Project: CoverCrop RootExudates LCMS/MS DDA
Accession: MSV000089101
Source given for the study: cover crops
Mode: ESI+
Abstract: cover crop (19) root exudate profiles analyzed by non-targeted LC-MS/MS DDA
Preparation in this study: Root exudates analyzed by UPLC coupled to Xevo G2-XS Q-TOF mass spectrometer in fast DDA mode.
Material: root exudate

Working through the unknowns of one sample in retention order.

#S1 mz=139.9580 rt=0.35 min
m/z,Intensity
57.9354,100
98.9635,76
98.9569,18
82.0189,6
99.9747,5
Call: Reads as inorganic or metal-containing ion. (p = 0.80)

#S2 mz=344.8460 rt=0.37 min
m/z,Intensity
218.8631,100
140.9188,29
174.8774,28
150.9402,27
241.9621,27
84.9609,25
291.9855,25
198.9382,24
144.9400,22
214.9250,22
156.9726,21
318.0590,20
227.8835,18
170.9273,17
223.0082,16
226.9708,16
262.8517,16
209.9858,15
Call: Reads as inorganic or metal-containing ion. (p = 0.65)

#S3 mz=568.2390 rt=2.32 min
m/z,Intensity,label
244.1550,100,C12H22NO4+
550.2505,14,
245.1596,13,
178.1292,7,
226.1456,4,C12H20NO3+
Call: Ion formula probably C27H38NO12+. (p = 0.55)

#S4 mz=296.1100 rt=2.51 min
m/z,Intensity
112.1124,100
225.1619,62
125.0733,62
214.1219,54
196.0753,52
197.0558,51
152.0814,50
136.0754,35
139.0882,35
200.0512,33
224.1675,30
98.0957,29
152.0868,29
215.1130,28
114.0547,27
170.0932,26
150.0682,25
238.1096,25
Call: Ion formula probably C12H19NNaO6+. This ion alone may not settle the call.

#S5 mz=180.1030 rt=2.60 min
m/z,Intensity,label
124.0510,100,
146.0990,38,
121.0890,26,
162.1291,19,
120.0786,10,
131.0728,10,
120.0901,10,
118.0668,8,
136.0912,8,
121.0768,8,
147.1060,7,
93.0608,7,
117.0724,7,
121.0997,6,C9H13+ (loss of CHNO2)
147.0970,6,
117.0592,6,
96.0574,5,
132.0825,5,
Call: Ion formula probably C10H14NO2+. (p = 0.85)

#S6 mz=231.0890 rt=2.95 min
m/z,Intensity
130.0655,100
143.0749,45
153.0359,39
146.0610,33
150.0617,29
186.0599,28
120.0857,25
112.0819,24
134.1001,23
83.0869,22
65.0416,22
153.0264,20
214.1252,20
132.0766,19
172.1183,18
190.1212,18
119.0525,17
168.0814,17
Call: [M+Na]+ of C14H12N2; best candidate, uncertain: Bendazol, c1ccc(Cc2nc3ccccc3[nH]2)cc1. Much of the strong signal is not assigned to this ion.

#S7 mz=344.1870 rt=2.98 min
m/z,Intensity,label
114.0915,100,C6H12NO+
200.1283,33,C10H18NO3+ (loss of C10H8O)
86.0584,23,
86.0632,22,
184.1455,16,
213.2007,11,
112.1154,11,
196.1356,11,
100.1181,10,
178.0935,10,
206.1218,9,
100.1098,9,
147.0434,9,C9H7O2+ (loss of C11H19NO2)
196.1688,9,C12H22NO+ (loss of C8H4O3)
150.0910,8,C9H12NO+ (loss of C11H14O3)
224.1320,7,
131.1179,7,
119.0508,7,
Call: Ion formula probably C20H26NO4+. (p = 0.66)

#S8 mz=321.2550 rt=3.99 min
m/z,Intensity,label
100.1122,100,C6H14N+
111.0818,58,C7H11O+
112.1129,42,C7H14N+
83.0868,11,C6H11+
114.0913,5,C6H12NO+
210.1850,5,C13H24NO+ (loss of C6H9NO)
221.1295,5,C12H17N2O2+ (loss of C7H16)
Call: [M+H]+ of C19H32N2O2; best candidate, uncertain: Camylofin, CCN(CC)CCNC(C(=O)OCCC(C)C)c1ccccc1. (p = 0.54).
Chance of each structure for C19H32N2O2 [M+H]+: 0.54 Camylofin, CCN(CC)CCNC(C(=O)OCCC(C)C)c1ccccc1; 0.46 none of these

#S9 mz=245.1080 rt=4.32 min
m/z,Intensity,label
97.1033,100,
83.0857,86,C6H11+ (loss of C3H6N4O2S)
125.0973,73,
107.0852,61,
79.0538,57,C6H7+ (loss of C3H10N4O2S)
81.0702,46,C6H9+ (loss of C3H8N4O2S)
91.0547,37,C7H7+ (loss of C2H10N4O2S)
97.0975,36,
163.0892,35,C6H15N2OS+ (loss of C3H2N2O)
163.0765,30,
93.0693,25,C7H9+ (loss of C2H8N4O2S)
151.0835,21,
134.0601,20,C8H8NO+ (loss of CH9N3OS)
107.0922,19,
217.1436,19,
55.0583,18,
83.0487,18,C5H7O+ (loss of C4H10N4OS)
55.0524,15,
Call: Ion formula probably C9H17N4O2S+. This scan alone may not settle the call. (p = 0.69).
Chance of each structure for C9H16N4O2S [M+H]+: 0.24 8-(5-sulfanylidene-2H-tetrazol-1-yl)octanoic acid, O=C(O)CCCCCCCn1[nH]nnc1=S; 0.76 none of these

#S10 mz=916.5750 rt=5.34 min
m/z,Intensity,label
916.5703,100,C40H86NO21+ (precursor)
899.5437,40,C40H83O21+ (loss of NH3)
900.5472,17,
133.0862,15,C6H13O3+
177.1134,9,C8H17O4+
89.0612,4,C4H9O2+
265.1682,3,
221.1403,3,
309.1920,2,C14H29O7+
Call: Ion formula probably C40H86NO21+. This scan alone may not settle the call. (p = 0.71).
Chance of each structure for C40H82O21 [M+NH4]+: 0.24 OCCOCCOCCOCCOCCOCCOCCOCCOCCOCCOCCOCCOCCOCCOCCOCCOCCOCCOCCOCCO; 0.76 none of these

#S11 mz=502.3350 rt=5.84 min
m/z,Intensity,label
147.1029,100,C7H15O3+
103.0753,93,C5H11O2+
89.0603,73,
133.0872,64,
242.2132,52,C14H28NO2+
205.1437,29,
161.1213,25,
142.1211,22,
112.1123,21,C7H14N+
191.1289,16,
207.0671,13,
59.0513,12,
210.1505,11,C12H20NO2+
161.1133,10,
114.0918,9,C6H12NO+
87.0497,8,
443.2329,7,
455.6788,7,
Call: Ion formula probably C22H44N7O6+. This spectrum alone may not be enough to confirm it. (p = 0.64)

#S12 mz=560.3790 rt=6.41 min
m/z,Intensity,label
147.1022,100,C7H15O3+
103.0755,90,C5H11O2+
89.0609,71,C4H9O2+
161.1196,52,
560.3802,48,C29H54NO9+ (precursor)
133.0863,36,C6H13O3+
205.1409,25,
59.0491,21,C3H7O+
191.1307,20,
101.0585,17,C5H9O2+
101.0640,15,
117.0921,14,C6H13O2+
205.1520,13,
112.1140,12,
172.1364,12,
143.1081,11,C8H15O2+
115.0753,11,C6H11O2+
172.1243,10,
Call: Ion formula probably C29H54NO9+. This spectrum alone may not be enough to confirm it. (p = 0.51)

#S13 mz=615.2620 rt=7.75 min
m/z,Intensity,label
452.2162,100,
587.2772,41,
587.2981,38,
452.2301,32,
403.1067,27,
265.1076,21,
403.0952,19,C22H20NaO4S+
533.1232,18,
544.3074,18,
138.0985,15,
100.1144,15,
311.7180,15,
483.3212,14,
543.2978,14,
453.2130,14,
133.0855,14,
59.0499,14,C3H7O+
349.2241,13,
Call: Ion formula probably C32H40N4NaO5S+. This ion alone may not settle the call. (p = 0.71)

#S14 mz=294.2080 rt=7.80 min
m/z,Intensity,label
166.1604,100,C11H20N+ (loss of C6H8O3)
175.1133,83,C12H15O+ (loss of C5H13NO2)
221.1194,53,C13H17O3+ (loss of C4H11N)
193.1232,44,C12H17O2+ (loss of C5H11NO)
137.0622,42,
139.1121,38,C9H15O+ (loss of C8H13NO2)
85.0298,36,C4H5O2+
133.1009,30,C10H13+ (loss of C7H15NO3)
83.0867,24,C6H11+
121.1018,22,C9H13+ (loss of C8H15NO3)
151.1116,21,C10H15O+ (loss of C7H13NO2)
152.1145,21,
161.0952,18,C11H13O+ (loss of C6H15NO2)
93.0695,17,C7H9+
165.0555,17,C9H9O3+ (loss of C8H19N)
101.0246,16,C4H5O3+ (loss of C13H23N)
110.0972,14,C7H12N+ (loss of C10H16O3)
149.1343,14,
Call: Ion formula probably C17H28NO3+. This scan alone may not settle the call. (p = 0.54)

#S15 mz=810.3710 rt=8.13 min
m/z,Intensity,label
155.0700,100,C8H11O3+
241.1080,70,C12H17O5+
431.1908,59,C20H31O10+
345.1543,56,C16H25O8+
778.4752,37,
413.1223,27,C22H21O8+
810.3647,26,
259.1324,26,C16H19O3+
155.0827,21,
259.1122,19,C19H15O+
793.2273,17,
517.2279,17,C24H37O12+
345.1743,15,C13H29O10+
116.1087,15,
499.2244,15,
683.9498,13,
621.3011,12,C25H49O17+ (loss of C11H11NO2)
265.1064,12,C14H17O5+
Call: [M+NH4]+ of C36H56O19; best candidate, uncertain: CC(O)CC(=O)OC(C)CC(=O)OC(C)CC(=O)OC(C)CC(=O)OC(C)CC(=O)OC(C)CC(=O)OC(C)CC(=O)OC(C)CC(=O)OC(C)CC(=O)O. This scan alone may not settle the call. (p = 0.54).
Chance of each structure for C36H56O19 [M+NH4]+: 0.54 CC(O)CC(=O)OC(C)CC(=O)OC(C)CC(=O)OC(C)CC(=O)OC(C)CC(=O)OC(C)CC(=O)OC(C)CC(=O)OC(C)CC(=O)OC(C)CC(=O)O; 0.46 none of these

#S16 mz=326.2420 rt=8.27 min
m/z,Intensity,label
180.1750,100,C12H22N+ (loss of C8H11NaO)
208.1696,59,C13H22NO+ (loss of C7H11Na)
100.1134,11,C6H14N+
163.1483,9,C12H19+ (loss of C8H14NNaO)
124.1128,6,C8H14N+
209.1742,6,
138.1288,5,C9H16N+ (loss of C11H17NaO)
181.1771,5,
190.1598,4,C13H20N+ (loss of C7H13NaO)
Call: Ion formula probably C20H33NNaO+. This ion alone may not settle the call. (p = 0.61)

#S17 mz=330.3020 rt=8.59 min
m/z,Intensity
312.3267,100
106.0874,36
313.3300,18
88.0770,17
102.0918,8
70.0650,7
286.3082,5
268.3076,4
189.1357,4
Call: Ion formula probably C19H40NO3+.

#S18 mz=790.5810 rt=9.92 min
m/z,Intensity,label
175.1336,100,C9H19O3+
117.0908,70,C6H13O2+
790.5872,51,C39H84NO14+ (precursor)
233.1755,39,C12H25O4+
291.2185,23,C15H31O5+
773.5647,19,C39H81O14+ (loss of NH3)
774.5756,11,
115.0766,11,C6H11O2+
407.3021,8,C21H43O7+
59.0483,7,C3H7O+
349.2648,6,
599.4301,5,
465.3393,5,
523.3987,4,
101.0952,4,C6H13O+
626.3521,4,
Call: Ion formula probably C39H84NO14+. This scan alone may not settle the call. (p = 0.56).
Chance of each structure for C39H80O14 [M+NH4]+: 0.37 CC(O)COC(C)COC(C)COC(C)COC(C)COC(C)COC(C)COC(C)COC(C)COC(C)COC(C)COC(C)COC(C)CO; 0.63 none of these

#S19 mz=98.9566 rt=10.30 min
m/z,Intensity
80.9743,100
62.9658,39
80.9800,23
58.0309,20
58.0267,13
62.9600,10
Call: Reads as inorganic or metal-containing ion. (p = 0.80)

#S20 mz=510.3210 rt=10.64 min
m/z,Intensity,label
311.2953,100,C20H39O2+ (loss of C4H10NO6P)
312.2982,15,
510.3278,4,
Call: Ion formula probably C24H49NO8P+. This scan alone may not settle the call. (p = 0.76)

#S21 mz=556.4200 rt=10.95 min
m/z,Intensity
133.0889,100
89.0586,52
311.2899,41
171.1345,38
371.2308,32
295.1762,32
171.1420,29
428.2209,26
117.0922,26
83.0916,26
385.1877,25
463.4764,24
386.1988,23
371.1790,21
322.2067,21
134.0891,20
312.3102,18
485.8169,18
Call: Ion formula probably C31H58NO7+.

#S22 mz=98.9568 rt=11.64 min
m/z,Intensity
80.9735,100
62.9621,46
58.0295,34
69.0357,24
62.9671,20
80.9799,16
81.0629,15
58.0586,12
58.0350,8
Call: Reads as inorganic or metal-containing ion. (p = 0.80)

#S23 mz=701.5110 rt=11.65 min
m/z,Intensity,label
98.9850,100,H4O4P+
351.2662,5,
239.1421,5,
211.1097,4,
Call: Ion formula probably C39H74O8P+. This ion alone may not settle the call. (p = 0.57)

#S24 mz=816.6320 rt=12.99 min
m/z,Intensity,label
816.6419,100,C42H90NO13+ (precursor)
799.6171,39,C42H87O13+ (loss of NH3)
133.0875,21,
177.1096,13,
221.1396,11,C10H21O5+
800.6098,10,C41H86NO13+ (loss of CH4)
309.1972,9,
133.0811,7,
89.0601,7,C4H9O2+
547.3359,6,C24H51O13+
385.3636,6,
800.6382,6,
341.3413,5,C22H45O2+
219.1630,5,
341.3573,4,
141.1681,4,
265.1682,3,
155.1805,3,C11H23+
Call: Ion formula probably C42H90NO13+. This scan alone may not settle the call. (p = 0.72)

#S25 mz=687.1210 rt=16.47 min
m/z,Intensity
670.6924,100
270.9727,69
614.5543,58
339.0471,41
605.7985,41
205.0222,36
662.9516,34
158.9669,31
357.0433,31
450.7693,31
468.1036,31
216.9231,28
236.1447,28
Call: Reads as inorganic or metal-containing ion. (p = 0.65)

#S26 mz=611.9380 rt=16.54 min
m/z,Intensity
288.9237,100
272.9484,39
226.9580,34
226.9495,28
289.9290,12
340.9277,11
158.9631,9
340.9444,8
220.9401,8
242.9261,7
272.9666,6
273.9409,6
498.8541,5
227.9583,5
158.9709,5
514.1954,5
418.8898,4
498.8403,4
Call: Reads as inorganic or metal-containing ion. (p = 0.65)
